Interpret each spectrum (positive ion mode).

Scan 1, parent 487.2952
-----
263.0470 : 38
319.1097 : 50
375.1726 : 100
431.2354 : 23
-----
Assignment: Tentatively CC(C)(C)c1cc2c(c(C(C)(C)C)c1)OP(=O)(O)Oc1c(cc(C(C)(C)C)cc1C(C)(C)C)C2 (C29H43O4P, [M+H]+). Likely class: Organic phosphoric acids and derivatives. (p = 0.54). Eluted at 5.9 min.
Ranked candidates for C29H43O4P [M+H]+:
  0.54 CC(C)(C)c1cc2c(c(C(C)(C)C)c1)OP(=O)(O)Oc1c(cc(C(C)(C)C)cc1C(C)(C)C)C2
  0.04 CC(C)(C)c1ccc2c(C(C)(C)C)c1Cc1c(C(C)(C)C)ccc(c1C(C)(C)C)OP(=O)(O)O2
  0.04 COP1(=O)Oc2c(cc(C(C)(C)C)cc2C(C)(C)C)-c2cc(C(C)(C)C)cc(C(C)(C)C)c2O1
  0.04 CC(C)(C)c1cc2c(c(C(C)(C)C)c1)Cc1c(cc(C(C)(C)C)cc1C(C)(C)C)OP(=O)(O)O2
  0.34 other
Peak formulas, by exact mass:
  263.0470: C13H12O4P+
  319.1097: C17H20O4P+
  375.1726: C21H28O4P+
  431.2354: C25H36O4P+

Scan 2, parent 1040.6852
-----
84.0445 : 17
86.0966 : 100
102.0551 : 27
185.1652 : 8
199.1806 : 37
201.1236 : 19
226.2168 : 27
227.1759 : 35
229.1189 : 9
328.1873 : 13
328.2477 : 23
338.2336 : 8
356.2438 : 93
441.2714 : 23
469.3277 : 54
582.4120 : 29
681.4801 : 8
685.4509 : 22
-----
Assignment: Tentatively CCCCCCCCCCCC(O)CC(=O)NC(CCC(=O)O)C(=O)NC(CC(C)C)C(=O)NC(CC(C)C)C(=O)NC(C(=O)NC(CC(=O)O)C(=O)NC(CC(C)C)C(=O)NC(CC(C)C)C(=O)O)C(C)C or a related isomer (C52H93N7O14, [M+H]+). Likely class: Carboxylic acids and derivatives. (p = 0.51). Eluted at 5.4 min.
Ranked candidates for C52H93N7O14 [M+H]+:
  0.14 CC(C)CCCCCCCCC(O)CC(=O)NC(CCC(=O)O)C(=O)NC(CC(C)C)C(=O)NC(CC(C)C)C(=O)NC(C(=O)NC(CC(=O)O)C(=O)NC(CC(C)C)C(=O)NC(CC(C)C)C(=O)O)C(C)C
  0.08 Gageostatin A, CCC(C)CCCCCCCC(O)CC(=O)NC(CCC(=O)O)C(=O)NC(CC(C)C)C(=O)NC(CC(C)C)C(=O)NC(C(=O)NC(CC(=O)O)C(=O)NC(CC(C)C)C(=O)NC(CC(C)C)C(=O)O)C(C)C
  0.07 CCCCCCCCCCCC(O)CC(=O)NC(CCC(=O)O)C(=O)NC(CC(C)C)C(=O)NC(CC(C)C)C(=O)NC(C(=O)NC(CC(=O)O)C(=O)NC(CC(C)C)C(=O)NC(CC(C)C)C(=O)O)C(C)C
  0.71 other
Peak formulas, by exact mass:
  84.0445: C4H6NO+
  86.0966: C5H12N+
  102.0551: C4H8NO2+
  185.1652: C10H21N2O+
  199.1806: C11H23N2O+
  201.1236: C9H17N2O3+
  226.2168: C14H28NO+
  227.1759: C12H23N2O2+
  328.2477: C18H34NO4+

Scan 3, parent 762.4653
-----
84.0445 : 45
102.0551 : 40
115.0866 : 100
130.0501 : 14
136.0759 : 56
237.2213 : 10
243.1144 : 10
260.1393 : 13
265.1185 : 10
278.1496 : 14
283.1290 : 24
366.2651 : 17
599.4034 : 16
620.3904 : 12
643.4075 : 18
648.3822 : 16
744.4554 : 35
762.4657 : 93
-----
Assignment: C39H64N5O10+; most likely C39H63N5O10 as [M+H]+. No structure assigned. (p = 0.76). Eluted at 4.8 min.
Peak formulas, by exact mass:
  84.0445: C4H6NO+
  102.0551: C4H8NO2+
  115.0866: C5H11N2O+
  130.0501: C5H8NO3+
  136.0759: C8H10NO+
  237.2213: C16H29O+
  260.1393: C14H18N3O2+
  265.1185: C13H17N2O4+
  278.1496: C14H20N3O3+
  283.1290: C13H19N2O5+
  620.3904: C33H54N3O8+
  643.4075: C35H55N4O7+
  744.4554: C39H62N5O9+
  762.4657: precursor

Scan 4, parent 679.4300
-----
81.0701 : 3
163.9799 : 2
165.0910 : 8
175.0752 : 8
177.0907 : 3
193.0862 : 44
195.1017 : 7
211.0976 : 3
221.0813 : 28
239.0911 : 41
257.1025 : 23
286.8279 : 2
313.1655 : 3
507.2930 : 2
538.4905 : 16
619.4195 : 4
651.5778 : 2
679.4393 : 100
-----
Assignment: Fragments with one fitting formula: 81.0701 C6H9+. Candidate ion formulas, none certain: C38H60N2NaO7+ 0.10. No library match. Eluted at 6.0 min.

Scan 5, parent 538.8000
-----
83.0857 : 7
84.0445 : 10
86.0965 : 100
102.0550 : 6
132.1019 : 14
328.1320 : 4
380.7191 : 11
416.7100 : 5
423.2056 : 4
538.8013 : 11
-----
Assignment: Fragments with one fitting formula: 132.1019 C6H14NO2+, 102.0550 C4H8NO2+, 86.0965 C5H12N+, 84.0445 C4H6NO+, 83.0857 C6H11+. No formula scored well. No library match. Eluted at 5.7 min.

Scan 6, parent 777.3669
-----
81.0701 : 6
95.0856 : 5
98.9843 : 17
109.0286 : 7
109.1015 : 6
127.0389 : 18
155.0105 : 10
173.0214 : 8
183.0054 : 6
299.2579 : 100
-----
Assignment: Fragments with one fitting formula: 127.0389 C6H7O3+, 109.1015 C8H13+, 109.0286 C6H5O2+, 95.0856 C7H11+, 81.0701 C6H9+. No formula scored well. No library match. Eluted at 4.6 min.

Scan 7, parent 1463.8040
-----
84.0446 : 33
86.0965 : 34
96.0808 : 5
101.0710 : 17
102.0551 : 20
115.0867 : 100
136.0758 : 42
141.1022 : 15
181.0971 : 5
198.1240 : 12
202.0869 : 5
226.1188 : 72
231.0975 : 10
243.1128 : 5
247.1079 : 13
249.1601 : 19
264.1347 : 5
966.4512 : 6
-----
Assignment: Tentatively CCCCCCCCCCCC(C)CC(O)C(=O)NC(CCC(=O)O)C(=O)NC(CCCN)C(=O)NC1Cc2ccc(cc2)OC(=O)C(C(C)CC)NC(=O)C(Cc2ccc(O)cc2)NC(=O)C(CCC(N)=O)NC(=O)C2CCCN2C(=O)C(C)NC(=O)C(CCC(=O)O)NC(=O)C(C(C)O)NC1=O or a related isomer (C72H110N12O20, [M+H]+). Likely class: Peptidomimetics. (p = 0.52). Eluted at 4.9 min.
Ranked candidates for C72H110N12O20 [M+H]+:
  0.30 Plipistatin, CCCCCCCCCCCCCC(O)CC(=O)NC(CCC(=O)O)C(=O)NC(CCCN)C(=O)NC1Cc2ccc(cc2)OC(=O)C(C(C)CC)NC(=O)C(Cc2ccc(O)cc2)NC(=O)C(CCC(N)=O)NC(=O)C2CCCN2C(=O)C(C)NC(=O)C(CCC(=O)O)NC(=O)C(C(C)O)NC1=O
  0.05 CCCCCCCCCCCC(C)CC(O)C(=O)NC(CCC(=O)O)C(=O)NC(CCCN)C(=O)NC1Cc2ccc(cc2)OC(=O)C(C(C)CC)NC(=O)C(Cc2ccc(O)cc2)NC(=O)C(CCC(N)=O)NC(=O)C2CCCN2C(=O)C(C)NC(=O)C(CCC(=O)O)NC(=O)C(C(C)O)NC1=O
  0.04 SNA-60-367-2, CCC(C)C1N=C(O)C(Cc2ccc(O)cc2)N=C(O)C(CCC(N)=O)N=C(O)C2CCCN2C(=O)C(C)N=C(O)C(CCC(=O)O)N=C(O)C(C(C)O)N=C(O)C(NC(=O)C(CCCN)NC(=O)C(CCC(=O)O)NC(=O)CC(O)CCCCCCCCCCC(C)C)Cc2ccc(cc2)OC1=O
  0.03 CCCCCCCCCCCCCC(O)CC(=O)N(C(CCCN)C(=O)NC(=O)C(N)CCC(=O)O)C1Cc2ccc(cc2)OC(=O)C(C(C)CC)NC(=O)C(Cc2ccc(O)cc2)NC(=O)C(CCC(N)=O)NC(=O)C2CCCN2C(=O)C(C)NC(=O)C(CCC(=O)O)NC(=O)C(C(C)O)NC1=O
  0.58 other
Peak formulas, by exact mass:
  84.0446: C4H6NO+
  86.0965: C5H12N+
  96.0808: C6H10N+
  101.0710: C4H9N2O+
  102.0551: C4H8NO2+
  115.0867: C5H11N2O+
  136.0758: C8H10NO+
  141.1022: C7H13N2O+
  181.0971: C9H13N2O2+
  198.1240: C9H16N3O2+
  202.0869: C12H12NO2+
  226.1188: C10H16N3O3+
  231.0975: C9H15N2O5+
  243.1128: C14H15N2O2+
  247.1079: C13H15N2O3+
  249.1601: C14H21N2O2+
  264.1347: C13H18N3O3+

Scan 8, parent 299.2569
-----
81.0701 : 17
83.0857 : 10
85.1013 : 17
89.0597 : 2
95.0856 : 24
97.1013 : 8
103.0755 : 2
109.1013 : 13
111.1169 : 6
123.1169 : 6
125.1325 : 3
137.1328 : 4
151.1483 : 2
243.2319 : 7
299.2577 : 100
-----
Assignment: Tentatively the lipid MG 15:0 (C18H36O4, [M+H-H2O]+). (p = 0.63). Eluted at 4.9 min.
Peak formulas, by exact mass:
  81.0701: C6H9+
  83.0857: C6H11+
  85.1013: C6H13+
  95.0856: C7H11+
  97.1013: C7H13+
  103.0755: C5H11O2+
  109.1013: C8H13+
  111.1169: C8H15+
  123.1169: C9H15+
  125.1325: C9H17+
  137.1328: C10H17+
  151.1483: C11H19+
  243.2319: C15H31O2+
  299.2577: precursor

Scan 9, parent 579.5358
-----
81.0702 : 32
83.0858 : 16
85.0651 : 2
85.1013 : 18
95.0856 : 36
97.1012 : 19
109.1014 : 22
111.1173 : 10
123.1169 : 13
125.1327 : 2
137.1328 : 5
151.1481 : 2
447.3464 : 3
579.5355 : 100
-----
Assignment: C37H71O4+; most likely C37H72O5 as [M+H-H2O]+. No structure assigned. Likely class: Glycerolipids. (p = 0.85). Eluted at 5.4 min.
Peak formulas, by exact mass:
  81.0702: C6H9+
  83.0858: C6H11+
  85.0651: C5H9O+
  85.1013: C6H13+
  95.0856: C7H11+
  97.1012: C7H13+
  109.1014: C8H13+
  111.1173: C8H15+
  123.1169: C9H15+
  125.1327: C9H17+
  137.1328: C10H17+
  151.1481: C11H19+
  579.5355: precursor

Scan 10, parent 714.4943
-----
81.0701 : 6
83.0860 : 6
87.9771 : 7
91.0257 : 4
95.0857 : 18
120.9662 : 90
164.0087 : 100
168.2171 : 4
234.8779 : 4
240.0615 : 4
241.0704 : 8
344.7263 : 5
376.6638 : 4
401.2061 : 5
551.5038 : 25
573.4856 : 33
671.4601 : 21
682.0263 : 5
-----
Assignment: Fragments with one fitting formula: 95.0857 C7H11+, 83.0860 C6H11+, 81.0701 C6H9+. No formula scored well. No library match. Eluted at 7.3 min.

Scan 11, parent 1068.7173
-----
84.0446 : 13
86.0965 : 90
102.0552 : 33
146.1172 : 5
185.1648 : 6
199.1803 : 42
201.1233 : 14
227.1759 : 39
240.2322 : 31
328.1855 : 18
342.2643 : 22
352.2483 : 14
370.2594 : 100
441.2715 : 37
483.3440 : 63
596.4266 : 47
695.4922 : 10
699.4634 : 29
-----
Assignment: Ion formula probably C54H98N7O14+. This ion alone may not settle the call. (p = 0.63). Eluted at 5.6 min.
Peak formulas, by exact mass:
  84.0446: C4H6NO+
  86.0965: C5H12N+
  102.0552: C4H8NO2+
  146.1172: C7H16NO2+
  185.1648: C10H21N2O+
  199.1803: C11H23N2O+
  201.1233: C9H17N2O3+
  227.1759: C12H23N2O2+
  240.2322: C15H30NO+
  352.2483: C20H34NO4+

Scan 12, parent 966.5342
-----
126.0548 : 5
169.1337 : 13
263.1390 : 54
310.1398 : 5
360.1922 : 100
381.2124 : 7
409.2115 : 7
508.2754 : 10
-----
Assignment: C48H72N9O12+; most likely C48H71N9O12 as [M+H]+. No structure assigned. (p = 0.73). Eluted at 3.2 min.
Peak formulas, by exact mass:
  126.0548: C6H8NO2+
  169.1337: C9H17N2O+
  263.1390: C14H19N2O3+
  310.1398: C14H20N3O5+

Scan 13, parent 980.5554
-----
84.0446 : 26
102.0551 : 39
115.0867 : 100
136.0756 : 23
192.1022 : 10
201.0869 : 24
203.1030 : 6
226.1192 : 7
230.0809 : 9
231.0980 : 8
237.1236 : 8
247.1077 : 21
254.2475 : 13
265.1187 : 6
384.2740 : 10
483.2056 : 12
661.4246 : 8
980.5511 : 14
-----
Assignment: Ion formula probably C47H78N7O15+. (p = 0.58). Eluted at 4.5 min.
Peak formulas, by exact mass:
  84.0446: C4H6NO+
  102.0551: C4H8NO2+
  115.0867: C5H11N2O+
  136.0756: C8H10NO+
  192.1022: C11H14NO2+
  201.0869: C8H13N2O4+
  203.1030: C8H15N2O4+
  226.1192: C10H16N3O3+
  230.0809: C13H12NO3+
  231.0980: C9H15N2O5+
  237.1236: C12H17N2O3+
  247.1077: C13H15N2O3+
  254.2475: C16H32NO+
  265.1187: C13H17N2O4+
  384.2740: C21H38NO5+
  980.5511: precursor

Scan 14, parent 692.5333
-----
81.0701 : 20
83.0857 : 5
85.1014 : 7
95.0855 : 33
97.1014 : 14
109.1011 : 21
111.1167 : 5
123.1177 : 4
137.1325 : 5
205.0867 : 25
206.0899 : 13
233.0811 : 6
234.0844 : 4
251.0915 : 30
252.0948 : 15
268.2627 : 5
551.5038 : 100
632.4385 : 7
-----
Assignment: Fragments with one fitting formula: 137.1325 C10H17+, 109.1011 C8H13+, 97.1014 C7H13+, 95.0855 C7H11+, 85.1014 C6H13+, 83.0857 C6H11+, 81.0701 C6H9+. No formula scored well. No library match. Eluted at 6.0 min.

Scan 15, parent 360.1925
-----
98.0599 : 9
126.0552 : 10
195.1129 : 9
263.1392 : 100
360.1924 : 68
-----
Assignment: Tentatively Pro-Pro-Phe, O=C(O)C(Cc1ccccc1)NC(=O)C1CCCN1C(=O)C1CCCN1 or a related isomer (C19H25N3O4, [M+H]+). Likely class: Polypeptides. (p = 0.52). Eluted at 3.3 min.
Ranked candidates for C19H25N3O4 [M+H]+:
  0.33 Pro-Pro-Phe, O=C(O)C(Cc1ccccc1)NC(=O)C1CCCN1C(=O)C1CCCN1
  0.09 Pro-Phe-Pro, O=C(NC(Cc1ccccc1)C(=O)N1CCCC1C(=O)O)C1CCCN1
  0.58 other
Peak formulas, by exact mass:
  98.0599: C5H8NO+
  126.0552: C6H8NO2+
  195.1129: C10H15N2O2+
  263.1392: C14H19N2O3+
  360.1924: precursor

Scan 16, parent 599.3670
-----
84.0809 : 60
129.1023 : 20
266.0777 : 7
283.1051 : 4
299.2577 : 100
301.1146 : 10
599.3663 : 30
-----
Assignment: Fragments with one fitting formula: 129.1023 C6H13N2O+, 84.0809 C5H10N+. Candidate ion formulas, none certain: C29H51N4O9+ 0.10; C34H51N2O7+ 0.09. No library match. Eluted at 4.6 min.

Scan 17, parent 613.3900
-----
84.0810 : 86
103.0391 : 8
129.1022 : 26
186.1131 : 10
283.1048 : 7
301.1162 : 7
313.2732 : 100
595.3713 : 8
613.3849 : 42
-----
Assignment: Fragments with one fitting formula: 129.1022 C6H13N2O+, 103.0391 C4H7O3+, 84.0810 C5H10N+. No formula scored well. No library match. Eluted at 5.3 min.

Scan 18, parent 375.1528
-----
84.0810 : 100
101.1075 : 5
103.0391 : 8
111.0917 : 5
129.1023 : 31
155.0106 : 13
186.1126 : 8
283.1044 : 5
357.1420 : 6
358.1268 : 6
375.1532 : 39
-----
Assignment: Candidate ion formulas, none certain: C17H24N2NaO6+ 0.64. If right, neutral C17H24N2O6, [M+Na]+. Assuming C17H24N2NaO6+: fragment formulas: 358.1268 C17H21NNaO6+, 357.1420 C17H22N2NaO5+, 283.1044 C14H16N2NaO3+, 186.1126 C9H16NO3+, 129.1023 C6H13N2O+, 111.0917 C6H11N2+, 103.0391 C4H7O3+, 101.1075 C5H13N2+, 84.0810 C5H10N+. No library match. Eluted at 4.5 min.

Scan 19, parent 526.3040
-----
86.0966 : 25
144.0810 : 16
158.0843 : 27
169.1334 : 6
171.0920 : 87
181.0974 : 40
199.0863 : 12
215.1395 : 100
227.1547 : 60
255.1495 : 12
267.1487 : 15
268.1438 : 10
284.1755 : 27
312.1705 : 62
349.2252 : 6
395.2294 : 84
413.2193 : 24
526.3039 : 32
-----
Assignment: Ion formula probably C28H40N5O5+. (p = 0.66). Eluted at 3.2 min.
Ranked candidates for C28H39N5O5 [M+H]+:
  0.11 CC(C)CC1NC(C(=O)NCC(=O)N2CCCC2C(=O)NC(C(=O)O)C(C)C)Cc2c[nH]c3cccc1c23 (in silico)
  0.89 other
Peak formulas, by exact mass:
  86.0966: C5H12N+
  144.0810: C10H10N+
  158.0843: C10H10N2+•
  169.1334: C9H17N2O+
  171.0920: C11H11N2+
  181.0974: C9H13N2O2+
  199.0863: C12H11N2O+
  215.1395: C10H19N2O3+
  227.1547: C15H19N2+
  255.1495: C16H19N2O+
  267.1487: C17H19N2O+
  268.1438: C16H18N3O+
  284.1755: C17H22N3O+
  312.1705: C18H22N3O2+
  395.2294: C19H31N4O5+
  413.2193: C22H29N4O4+
  526.3039: precursor

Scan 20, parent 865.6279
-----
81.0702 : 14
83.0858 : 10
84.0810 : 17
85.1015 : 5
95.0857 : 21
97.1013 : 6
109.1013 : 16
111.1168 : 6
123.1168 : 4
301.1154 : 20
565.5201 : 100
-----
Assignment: Fragments with one fitting formula: 111.1168 C8H15+, 109.1013 C8H13+, 97.1013 C7H13+, 95.0857 C7H11+, 85.1015 C6H13+, 84.0810 C5H10N+, 83.0858 C6H11+, 81.0702 C6H9+. No formula scored well. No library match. Eluted at 5.3 min.

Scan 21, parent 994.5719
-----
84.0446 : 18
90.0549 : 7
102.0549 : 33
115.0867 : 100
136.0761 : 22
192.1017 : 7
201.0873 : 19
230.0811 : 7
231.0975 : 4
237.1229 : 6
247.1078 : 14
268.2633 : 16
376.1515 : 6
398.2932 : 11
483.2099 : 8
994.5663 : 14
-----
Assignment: Fragments with one fitting formula: 136.0761 C8H10NO+, 115.0867 C5H11N2O+, 102.0549 C4H8NO2+, 90.0549 C3H8NO2+, 84.0446 C4H6NO+. No formula scored well. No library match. Eluted at 4.7 min.

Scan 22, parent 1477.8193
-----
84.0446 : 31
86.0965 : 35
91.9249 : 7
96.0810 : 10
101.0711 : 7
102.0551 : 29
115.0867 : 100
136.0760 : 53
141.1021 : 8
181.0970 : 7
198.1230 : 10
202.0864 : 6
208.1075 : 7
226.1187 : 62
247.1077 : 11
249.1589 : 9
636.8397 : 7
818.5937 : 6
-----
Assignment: C73H113N12O20+; most likely C73H112N12O20 as [M+H]+. No structure assigned. Likely class: Peptidomimetics. (p = 0.98). Eluted at 5.0 min.
Ranked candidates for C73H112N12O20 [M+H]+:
  0.30 CCC(C)CCCCCCCCCCC(O)CC(=O)NC(CCC(=O)O)C(=O)NC(CCCN)C(=O)NC1Cc2ccc(cc2)OC(=O)C(C(C)CC)NC(=O)C(Cc2ccc(O)cc2)NC(=O)C(CCC(N)=O)NC(=O)C2CCCN2C(=O)C(C)NC(=O)C(CCC(=O)O)NC(=O)C(C(C)O)NC1=O
  0.07 CCCCCCCCCCCCCCC(O)CC(=O)NC(CCC(=O)O)C(=O)NC(CCCN)C(=O)NC1Cc2ccc(cc2)OC(=O)C(C(C)CC)NC(=O)C(Cc2ccc(O)cc2)NC(=O)C(CCC(N)=O)NC(=O)C2CCCN2C(=O)C(C)NC(=O)C(CCC(=O)O)NC(=O)C(C(C)O)NC1=O
  0.06 SNA-60-367-4, CCC1NC(=O)C(CCC(=O)O)NC(=O)C(C(C)O)NC(=O)C(NC(=O)C(CCCN)NC(=O)C(CCC(=O)O)NC(=O)CC(O)CCCCCCCCCCC(C)C)Cc2ccc(cc2)OC(=O)C(C(C)CC)NC(=O)C(Cc2ccc(O)cc2)NC(=O)C(CCC(N)=O)NC(=O)C2CCCN2C1=O
  0.05 CCC(C)C1NC(=O)C(Cc2ccc(O)cc2)NC(=O)C(CCC(N)=O)NC(=O)C2CCCN2C(=O)C(C)NC(=O)C(CCC(=O)O)NC(=O)C(C(C)O)NC(=O)C(NC(=O)C(CCCN)NC(=O)C(CCC(=O)O)NC(=O)CC(O)CCCCCCCCCCCC(C)C)Cc2ccc(cc2)OC1=O (in silico)
  0.52 other
Peak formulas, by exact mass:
  84.0446: C4H6NO+
  86.0965: C5H12N+
  96.0810: C6H10N+
  101.0711: C4H9N2O+
  102.0551: C4H8NO2+
  115.0867: C5H11N2O+
  136.0760: C8H10NO+
  141.1021: C7H13N2O+
  181.0970: C9H13N2O2+
  198.1230: C9H16N3O2+
  202.0864: C12H12NO2+
  208.1075: C10H14N3O2+
  226.1187: C10H16N3O3+
  247.1077: C13H15N2O3+

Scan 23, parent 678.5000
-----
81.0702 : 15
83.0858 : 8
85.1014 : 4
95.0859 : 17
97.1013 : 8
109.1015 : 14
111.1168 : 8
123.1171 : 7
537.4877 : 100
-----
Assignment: Fragments with one fitting formula: 123.1171 C9H15+, 111.1168 C8H15+, 109.1015 C8H13+, 97.1013 C7H13+, 95.0859 C7H11+, 83.0858 C6H11+, 81.0702 C6H9+. Candidate ion formulas, none certain: C36H72NO8S+ 0.18. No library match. Eluted at 4.8 min.

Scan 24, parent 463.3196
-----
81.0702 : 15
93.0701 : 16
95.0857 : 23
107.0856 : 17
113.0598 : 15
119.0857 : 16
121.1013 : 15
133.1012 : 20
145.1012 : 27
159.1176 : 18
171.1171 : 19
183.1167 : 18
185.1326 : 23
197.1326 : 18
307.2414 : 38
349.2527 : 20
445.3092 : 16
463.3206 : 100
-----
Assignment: Ion formula probably C31H43O3+. (p = 0.81). Eluted at 5.0 min.
Peak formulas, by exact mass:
  81.0702: C6H9+
  93.0701: C7H9+
  95.0857: C7H11+
  107.0856: C8H11+
  113.0598: C6H9O2+
  119.0857: C9H11+
  121.1013: C9H13+
  133.1012: C10H13+
  145.1012: C11H13+
  159.1176: C12H15+
  171.1171: C13H15+
  183.1167: C14H15+
  185.1326: C14H17+
  197.1326: C15H17+
  307.2414: C23H31+
  349.2527: C25H33O+
  445.3092: C31H41O2+
  463.3206: precursor

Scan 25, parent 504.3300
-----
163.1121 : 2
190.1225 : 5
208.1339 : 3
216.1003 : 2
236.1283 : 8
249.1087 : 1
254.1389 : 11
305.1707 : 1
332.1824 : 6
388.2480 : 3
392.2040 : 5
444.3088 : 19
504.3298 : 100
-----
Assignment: Ion formula probably C27H47NNaO6+. (p = 0.61). Eluted at 5.7 min.
Peak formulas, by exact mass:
  163.1121: C11H15O+
  190.1225: C12H16NO+
  208.1339: C12H18NO2+
  216.1003: C11H15NNaO2+
  236.1283: C13H18NO3+
  254.1389: C13H20NO4+
  332.1824: C17H27NNaO4+
  392.2040: C19H31NNaO6+
  444.3088: C25H43NNaO4+
  504.3298: precursor

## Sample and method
Source: Bacillus subtilis
MS platform: Q Exactive
Medium: LB
Dataset: Bacilus subtilis fungus interaction II
Tags: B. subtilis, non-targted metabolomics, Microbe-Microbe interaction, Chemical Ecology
